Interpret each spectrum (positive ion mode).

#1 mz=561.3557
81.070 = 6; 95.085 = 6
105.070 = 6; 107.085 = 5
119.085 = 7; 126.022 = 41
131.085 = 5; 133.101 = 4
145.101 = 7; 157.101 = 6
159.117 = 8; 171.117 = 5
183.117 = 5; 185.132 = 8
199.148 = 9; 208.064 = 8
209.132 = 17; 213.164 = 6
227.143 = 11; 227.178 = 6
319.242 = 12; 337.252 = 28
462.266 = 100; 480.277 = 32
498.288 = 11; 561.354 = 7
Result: Ion C28H53N2O7S+, likely [M+NH4]+ of C28H49NO7S; structure open. Class: Steroids and steroid derivatives. tR 5.6 min.
Annotated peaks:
561.354 = precursor
498.288 = C26H44NO6S+
480.277 = C26H42NO5S+
462.266 = C26H40NO4S+
337.252 = C16H37N2O3S+
319.242 = C16H35N2O2S+
227.143 = C16H19O+
213.164 = C16H21+
208.064 = C7H14NO4S+
199.148 = C15H19+
185.132 = C14H17+
183.117 = C14H15+
171.117 = C13H15+
159.117 = C12H15+
157.101 = C12H13+
145.101 = C11H13+
133.101 = C10H13+
131.085 = C10H11+
126.022 = C2H8NO3S+
119.085 = C9H11+
107.085 = C8H11+
105.070 = C8H9+
95.085 = C7H11+
81.070 = C6H9+
Chance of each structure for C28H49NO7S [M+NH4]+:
CCOC1CCC2(C)C(C1)CC(O)C1C2CC(O)C2(C)C(C(C)CCC(=O)NCCS(=O)(=O)O)CCC12 (in silico), p=0.07
CCOC1CC2CC(O)CCC2(C)C2CC(O)C3(C)C(C(C)CCC(=O)NCCS(=O)(=O)O)CCC3C12 (in silico), p=0.06
other, p=0.87

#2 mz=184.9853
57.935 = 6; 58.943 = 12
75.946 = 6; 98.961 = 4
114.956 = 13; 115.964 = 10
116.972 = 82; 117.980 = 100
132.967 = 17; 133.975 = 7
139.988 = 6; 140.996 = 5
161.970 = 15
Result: Reads as inorganic or metal-containing ion. tR 5.5 min.

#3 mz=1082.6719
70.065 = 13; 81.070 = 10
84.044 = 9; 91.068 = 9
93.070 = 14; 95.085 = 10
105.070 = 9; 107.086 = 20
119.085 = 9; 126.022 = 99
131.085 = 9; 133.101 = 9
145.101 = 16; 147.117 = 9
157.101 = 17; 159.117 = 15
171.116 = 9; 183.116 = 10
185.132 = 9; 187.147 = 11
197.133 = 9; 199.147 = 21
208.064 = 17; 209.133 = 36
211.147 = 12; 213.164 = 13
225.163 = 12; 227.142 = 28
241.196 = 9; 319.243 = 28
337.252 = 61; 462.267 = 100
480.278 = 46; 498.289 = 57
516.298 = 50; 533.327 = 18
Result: Fragments with one fitting formula: 171.116 C13H15+, 159.117 C12H15+, 157.101 C12H13+, 147.117 C11H15+, 145.101 C11H13+, 133.101 C10H13+, 131.085 C10H11+, 119.085 C9H11+, 107.086 C8H11+, 105.070 C8H9+, 95.085 C7H11+, 93.070 C7H9+, 84.044 C4H6NO+, 81.070 C6H9+, 70.065 C4H8N+. No formula scored well. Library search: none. tR 5.6 min.

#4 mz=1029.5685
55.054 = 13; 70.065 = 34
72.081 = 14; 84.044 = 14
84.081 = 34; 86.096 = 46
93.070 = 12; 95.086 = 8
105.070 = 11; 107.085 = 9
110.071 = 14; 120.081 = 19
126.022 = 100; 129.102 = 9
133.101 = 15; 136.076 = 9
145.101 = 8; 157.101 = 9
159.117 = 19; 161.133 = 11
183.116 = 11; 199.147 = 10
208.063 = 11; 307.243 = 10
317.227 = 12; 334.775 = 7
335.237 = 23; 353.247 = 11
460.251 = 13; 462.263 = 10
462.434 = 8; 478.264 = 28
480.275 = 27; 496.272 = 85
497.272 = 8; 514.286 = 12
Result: Best ion formula, uncertain: C52H87N2O14S2+. What was isolated is the M+2 isotope of that ion. tR 5.4 min.

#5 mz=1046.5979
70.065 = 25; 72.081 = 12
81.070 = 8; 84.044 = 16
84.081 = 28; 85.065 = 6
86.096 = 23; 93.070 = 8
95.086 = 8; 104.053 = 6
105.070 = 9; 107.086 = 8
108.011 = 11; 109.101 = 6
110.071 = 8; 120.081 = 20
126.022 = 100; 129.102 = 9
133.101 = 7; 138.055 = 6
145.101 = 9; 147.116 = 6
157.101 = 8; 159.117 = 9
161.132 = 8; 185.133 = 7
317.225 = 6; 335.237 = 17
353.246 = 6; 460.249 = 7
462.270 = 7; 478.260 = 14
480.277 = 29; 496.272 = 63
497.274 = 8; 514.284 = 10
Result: Fragments with one fitting formula: 161.132 C12H17+, 159.117 C12H15+, 157.101 C12H13+, 147.116 C11H15+, 145.101 C11H13+, 138.055 C7H8NO2+, 133.101 C10H13+, 129.102 C6H13N2O+, 120.081 C8H10N+, 110.071 C5H8N3+, 109.101 C8H13+, 107.086 C8H11+, 105.070 C8H9+, 95.086 C7H11+, 93.070 C7H9+, 86.096 C5H12N+, 85.065 C5H9O+, 84.081 C5H10N+, 84.044 C4H6NO+, 81.070 C6H9+, 72.081 C4H10N+, 70.065 C4H8N+. No formula scored well. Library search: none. tR 5.4 min.

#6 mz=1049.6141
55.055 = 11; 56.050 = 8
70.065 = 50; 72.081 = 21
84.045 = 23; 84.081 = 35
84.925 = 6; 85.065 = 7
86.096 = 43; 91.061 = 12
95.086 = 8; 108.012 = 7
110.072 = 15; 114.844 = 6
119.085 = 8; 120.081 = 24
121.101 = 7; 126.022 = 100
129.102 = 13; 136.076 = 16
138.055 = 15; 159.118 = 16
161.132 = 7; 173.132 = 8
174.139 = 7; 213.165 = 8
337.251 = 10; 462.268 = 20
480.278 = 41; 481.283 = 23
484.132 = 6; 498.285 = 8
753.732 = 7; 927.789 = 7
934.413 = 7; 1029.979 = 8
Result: Tentatively CC(CCC(=O)NCCS(C)(=O)=O)C1CCC2C3C(O)CC4CC(O)CCC4(C)C3CC(O)C12C or a related isomer (C27H47NO6S, [2M+Na]+). Class: Steroids and steroid derivatives. This ion alone may not settle the call. tR 5.4 min.
Annotated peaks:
173.132 = C13H17+
161.132 = C12H17+
159.118 = C12H15+
138.055 = C7H8NO2+
136.076 = C8H10NO+
129.102 = C6H13N2O+
126.022 = C2H8NO3S+
121.101 = C9H13+
120.081 = C8H10N+
119.085 = C9H11+
108.012 = C2H6NO2S+
95.086 = C7H11+
86.096 = C5H12N+
85.065 = C5H9O+
84.081 = C5H10N+
84.045 = C4H6NO+
72.081 = C4H10N+
70.065 = C4H8N+
56.050 = C3H6N+
55.055 = C4H7+

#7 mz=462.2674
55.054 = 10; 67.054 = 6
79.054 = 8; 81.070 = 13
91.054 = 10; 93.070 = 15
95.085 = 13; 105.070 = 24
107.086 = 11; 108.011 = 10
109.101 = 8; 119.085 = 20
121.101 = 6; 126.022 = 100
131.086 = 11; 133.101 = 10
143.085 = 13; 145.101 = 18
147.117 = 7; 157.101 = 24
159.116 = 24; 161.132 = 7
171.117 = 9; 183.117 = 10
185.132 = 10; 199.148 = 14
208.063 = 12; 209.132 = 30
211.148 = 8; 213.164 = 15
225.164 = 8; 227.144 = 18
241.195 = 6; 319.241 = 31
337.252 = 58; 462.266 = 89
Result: Best ion formula, uncertain: C26H40NO4S+. tR 5.6 min.
Annotated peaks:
462.266 = precursor
337.252 = C24H33O+
319.241 = C24H31+
241.195 = C18H25+
227.144 = C16H19O+
225.164 = C17H21+
213.164 = C16H21+
211.148 = C16H19+
209.132 = C16H17+
208.063 = C7H14NO4S+
199.148 = C15H19+
185.132 = C14H17+
183.117 = C14H15+
171.117 = C13H15+
161.132 = C12H17+
159.116 = C12H15+
157.101 = C12H13+
147.117 = C11H15+
145.101 = C11H13+
143.085 = C11H11+
133.101 = C10H13+
131.086 = C10H11+
126.022 = C2H8NO3S+
121.101 = C9H13+
119.085 = C9H11+
109.101 = C8H13+
108.011 = C2H6NO2S+
107.086 = C8H11+
105.070 = C8H9+
95.085 = C7H11+
93.070 = C7H9+
91.054 = C7H7+
81.070 = C6H9+
79.054 = C6H7+
67.054 = C5H7+
55.054 = C4H7+

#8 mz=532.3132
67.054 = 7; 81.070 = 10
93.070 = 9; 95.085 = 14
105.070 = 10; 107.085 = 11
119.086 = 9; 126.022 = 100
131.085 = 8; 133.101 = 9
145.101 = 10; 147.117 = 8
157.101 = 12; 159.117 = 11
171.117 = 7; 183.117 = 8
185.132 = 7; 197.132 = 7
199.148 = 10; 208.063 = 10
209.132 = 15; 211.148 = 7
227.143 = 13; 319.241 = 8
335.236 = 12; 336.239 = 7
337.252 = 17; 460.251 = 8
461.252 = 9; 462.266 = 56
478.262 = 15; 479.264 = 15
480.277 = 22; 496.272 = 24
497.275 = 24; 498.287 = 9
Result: Ion C26H47N2O7S+, likely [M+NH4]+ of C26H43NO7S; structure open. Class: Steroids and steroid derivatives. What was isolated is the M+1 isotope of that ion. tR 5.6 min.

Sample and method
Organism: Mus musculus
Instrument: Q Exactive
Genotype: wild type
Material: duodenum
Extract: 70% methanol
Project: BAAT knockout mouse metabolome
Accession: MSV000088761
